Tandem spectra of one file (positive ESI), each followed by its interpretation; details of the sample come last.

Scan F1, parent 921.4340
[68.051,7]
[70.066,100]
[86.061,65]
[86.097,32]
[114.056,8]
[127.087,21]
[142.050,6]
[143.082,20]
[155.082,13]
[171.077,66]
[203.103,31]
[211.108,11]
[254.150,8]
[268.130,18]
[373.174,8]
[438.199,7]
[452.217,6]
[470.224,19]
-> Small ions: 171.077 C7H11N2O3+, 155.082 C7H11N2O2+, 143.082 C6H11N2O2+, 142.050 C6H8NO3+, 127.087 C6H11N2O+, 114.056 C5H8NO2+, 86.097 C5H12N+, 86.061 C4H8NO+. Commonly read as 86.097 (leucine or isoleucine immonium), though other structures fit. tR 271 s.

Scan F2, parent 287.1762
[57.071,2]
[72.082,4] "C4H10N+"
[86.097,3]
[130.066,7] "C9H8N+ indolylmethyl (quinolinium)"
[144.081,13] "C10H10N+"
[146.060,4]
[158.118,2]
[168.081,37] "C12H10N+"
[182.097,5] "C13H12N+"
[188.071,10] "C11H10NO2+ (loss of C6H13N)"
[210.092,3]
[210.128,25] "C15H16N+ (loss of C2H7NO2)"
[212.144,3]
[214.160,21] "C15H20N+ (loss of C2H3NO2)"
[224.144,28] "C16H18N+ (loss of CH5NO2)"
[252.139,4] "C17H18NO+ (loss of H2O + NH3)"
[270.150,100] "C17H20NO2+ (loss of NH3)"
[287.177,10] "precursor"
-> [M+H]+ of C17H22N2O2, probably CCCCCC1NC(C(=O)O)Cc2c1[nH]c1ccccc21. tR 388 s.
Possible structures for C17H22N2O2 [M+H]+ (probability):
  CCCCCC1NC(C(=O)O)Cc2c1[nH]c1ccccc21 0.71
  other 0.29

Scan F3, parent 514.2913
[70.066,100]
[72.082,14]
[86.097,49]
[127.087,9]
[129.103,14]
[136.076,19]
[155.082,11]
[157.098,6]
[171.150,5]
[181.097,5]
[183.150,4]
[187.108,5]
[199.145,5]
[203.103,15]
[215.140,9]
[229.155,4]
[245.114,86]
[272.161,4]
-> Small ions: 157.098 C7H13N2O2+, 155.082 C7H11N2O2+, 136.076 C8H10NO+, 129.103 C6H13N2O+, 127.087 C6H11N2O+, 86.097 C5H12N+. Commonly read as 136.076 (tyrosine immonium), 86.097 (leucine or isoleucine immonium), though other structures fit. tR 225 s.

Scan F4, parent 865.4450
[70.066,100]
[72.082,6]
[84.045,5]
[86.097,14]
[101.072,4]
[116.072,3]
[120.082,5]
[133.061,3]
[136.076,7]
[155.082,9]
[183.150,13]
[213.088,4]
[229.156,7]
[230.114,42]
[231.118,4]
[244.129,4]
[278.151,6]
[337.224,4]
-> Small ions: 155.082 C7H11N2O2+, 136.076 C8H10NO+, 120.082 C8H10N+. tR 382 s.

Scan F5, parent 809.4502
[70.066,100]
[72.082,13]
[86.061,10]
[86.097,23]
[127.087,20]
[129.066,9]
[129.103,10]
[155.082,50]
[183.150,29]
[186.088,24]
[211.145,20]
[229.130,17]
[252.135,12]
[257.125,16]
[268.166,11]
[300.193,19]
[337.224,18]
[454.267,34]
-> Small ions: 155.082 C7H11N2O2+, 129.103 C6H13N2O+, 129.066 C5H9N2O2+, 127.087 C6H11N2O+, 86.097 C5H12N+, 86.061 C4H8NO+. Commonly read as 86.097 (leucine or isoleucine immonium), though other structures fit. tR 269 s.

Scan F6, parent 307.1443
[81.018,5]
[130.066,5] "C9H8N+"
[132.082,3]
[144.082,5] "C10H10N+"
[146.061,4] "C9H8NO+"
[156.081,2]
[166.063,3]
[188.071,8] "C11H10NO2+"
[194.057,7]
[227.177,4]
[230.097,23] "C17H12N+ (loss of C2H7NO2)"
[234.128,22] "C17H16N+ (loss of C2H3NO2)"
[244.113,100] "C18H14N+ (loss of CH5NO2)"
[246.129,4]
[261.135,8]
[272.108,7] "C19H14NO+ (loss of H2O + NH3)"
[290.118,78] "C19H16NO2+ (loss of NH3)"
[307.144,10] "precursor"
-> [M+H]+ of C19H18N2O2; best candidate, uncertain: O=C(O)C1Cc2c([nH]c3ccccc23)C(Cc2ccccc2)N1. tR 362 s.
Possible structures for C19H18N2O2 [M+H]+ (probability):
  O=C(O)C1Cc2c([nH]c3ccccc23)C(Cc2ccccc2)N1 0.70
  other 0.30

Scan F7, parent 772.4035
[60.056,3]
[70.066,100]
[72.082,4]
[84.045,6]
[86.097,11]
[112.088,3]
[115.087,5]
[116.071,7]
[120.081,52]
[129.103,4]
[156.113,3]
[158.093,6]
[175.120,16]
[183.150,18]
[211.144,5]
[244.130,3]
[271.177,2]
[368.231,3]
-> Small ions: 158.093 C6H12N3O2+, 120.081 C8H10N+, 116.071 C5H10NO2+, 86.097 C5H12N+. Commonly read as 120.081 (phenylalanine immonium), though other structures fit. tR 306 s.

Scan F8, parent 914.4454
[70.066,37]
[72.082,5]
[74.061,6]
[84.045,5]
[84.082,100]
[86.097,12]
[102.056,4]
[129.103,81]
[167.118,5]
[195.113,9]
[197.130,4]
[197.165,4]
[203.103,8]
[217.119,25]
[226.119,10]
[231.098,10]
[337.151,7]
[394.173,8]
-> Small ions: 167.118 C9H15N2O+, 129.103 C6H13N2O+, 86.097 C5H12N+, 84.082 C5H10N+, 84.045 C4H6NO+. Commonly read as 84.082 (lysine or pipecolate immonium), though other structures fit. tR 225 s.

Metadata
Sample origin: Akkermansia muciniphila
Instrument: Q Exactive
Extract: methanol-water 1:1
Method: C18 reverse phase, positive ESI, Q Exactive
Treatment: no chemical mixture (control)
Time: 18 h
Strain: ATCC BAA-835
Title: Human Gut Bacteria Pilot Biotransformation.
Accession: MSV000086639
